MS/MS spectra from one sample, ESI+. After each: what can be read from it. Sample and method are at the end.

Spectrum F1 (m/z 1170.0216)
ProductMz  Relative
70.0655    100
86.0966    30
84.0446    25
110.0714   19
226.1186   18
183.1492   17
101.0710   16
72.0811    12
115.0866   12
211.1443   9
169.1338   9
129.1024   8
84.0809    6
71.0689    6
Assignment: Low-mass fragments fit 169.1338 C9H17N2O+, 129.1024 C6H13N2O+, 115.0866 C5H11N2O+, 110.0714 C5H8N3+, 101.0710 C4H9N2O+, 86.0966 C5H12N+, 84.0809 C5H10N+, 84.0446 C4H6NO+, 72.0811 C4H10N+, 70.0655 C4H8N+. Possible markers: 110.0714 (histidine immonium), 86.0966 (leucine or isoleucine immonium), 84.0446 (glutamate or glutamine fragment). No confident formula. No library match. tR 247 s.

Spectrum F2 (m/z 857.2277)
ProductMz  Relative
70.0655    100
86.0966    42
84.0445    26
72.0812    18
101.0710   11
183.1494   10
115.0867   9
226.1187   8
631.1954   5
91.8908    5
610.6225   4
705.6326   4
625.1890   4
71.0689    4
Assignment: Low-mass fragments fit 115.0867 C5H11N2O+, 101.0710 C4H9N2O+, 86.0966 C5H12N+, 84.0445 C4H6NO+, 72.0812 C4H10N+, 70.0655 C4H8N+. Possible markers: 86.0966 (leucine or isoleucine immonium), 84.0445 (glutamate or glutamine fragment), 70.0655 (proline immonium). No confident formula. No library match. tR 270 s.

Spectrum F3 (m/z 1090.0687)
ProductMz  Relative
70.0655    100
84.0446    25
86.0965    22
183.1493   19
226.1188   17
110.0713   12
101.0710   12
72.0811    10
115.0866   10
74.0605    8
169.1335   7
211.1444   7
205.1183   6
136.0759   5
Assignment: Low-mass fragments fit 169.1335 C9H17N2O+, 136.0759 C8H10NO+, 115.0866 C5H11N2O+, 110.0713 C5H8N3+, 101.0710 C4H9N2O+, 86.0965 C5H12N+, 84.0446 C4H6NO+, 74.0605 C3H8NO+, 72.0811 C4H10N+, 70.0655 C4H8N+. Possible markers: 86.0965 (leucine or isoleucine immonium), 84.0446 (glutamate or glutamine fragment), 70.0655 (proline immonium). No confident formula. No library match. tR 241 s.

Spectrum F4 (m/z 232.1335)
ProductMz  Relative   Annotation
232.1333   100        C14H18NO2+ precursor
73.0287    43         C3H5O2+ loss of C11H13N
188.0918   17
96.9218    11
215.0815   8
217.1076   8
173.0811   6
151.0756   6          C9H11O2+ loss of C5H7N
67.0545    4          C5H7+ loss of C9H11NO2
229.8954   4
226.8449   4
161.0519   4
105.9171   4
61.0455    4
Assignment: Best ion formula, uncertain: C14H18NO2+. Confidence 0.75. tR 271 s.

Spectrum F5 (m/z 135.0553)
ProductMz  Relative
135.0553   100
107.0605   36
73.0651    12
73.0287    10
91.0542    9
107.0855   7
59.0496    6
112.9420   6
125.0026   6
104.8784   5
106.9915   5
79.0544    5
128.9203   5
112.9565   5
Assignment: Composition C7H7N2O+; not identified further. tR 187 s.

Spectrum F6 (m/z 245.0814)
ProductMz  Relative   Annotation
124.0871   100
108.0570   43         C7H8O+•
185.0595   39         C12H9O2+ loss of C2H4O2
245.0809   38         C14H13O4+ precursor
158.0728   26         C11H10O+•
217.0862   20         C13H13O3+ loss of CO
214.0621   14         C13H10O3+•
158.1729   9
139.0649   8
95.0857    8
Assignment: Likely formula C14H12O4 ([M+H]+, ion C14H13O4+). Confidence 0.73. tR 275 s.

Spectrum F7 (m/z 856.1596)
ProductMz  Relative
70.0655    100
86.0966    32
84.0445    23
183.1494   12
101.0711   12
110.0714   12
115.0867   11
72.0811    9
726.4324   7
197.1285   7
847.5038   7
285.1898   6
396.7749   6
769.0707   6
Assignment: Low-mass fragments fit 115.0867 C5H11N2O+, 110.0714 C5H8N3+, 101.0711 C4H9N2O+, 86.0966 C5H12N+, 84.0445 C4H6NO+, 72.0811 C4H10N+, 70.0655 C4H8N+. Possible markers: 86.0966 (leucine or isoleucine immonium), 84.0445 (glutamate or glutamine fragment), 70.0655 (proline immonium). No confident formula. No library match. tR 279 s.

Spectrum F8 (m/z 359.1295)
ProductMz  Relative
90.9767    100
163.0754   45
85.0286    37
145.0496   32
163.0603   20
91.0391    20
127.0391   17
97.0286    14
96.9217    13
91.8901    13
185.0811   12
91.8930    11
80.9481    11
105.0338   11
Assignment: Low-mass fragments fit 163.0603 C6H11O5+, 145.0496 C6H9O4+, 127.0391 C6H7O3+, 97.0286 C5H5O2+, 91.0391 C3H7O3+, 85.0286 C4H5O2+. Possible markers: 163.0603 (hexose oxonium). No confident formula. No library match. tR 338 s.

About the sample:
Source: Homo sapiens
Acquired on: Q Exactive
Study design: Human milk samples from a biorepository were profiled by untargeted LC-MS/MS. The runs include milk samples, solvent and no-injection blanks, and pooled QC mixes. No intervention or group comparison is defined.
Run details: material: human milk
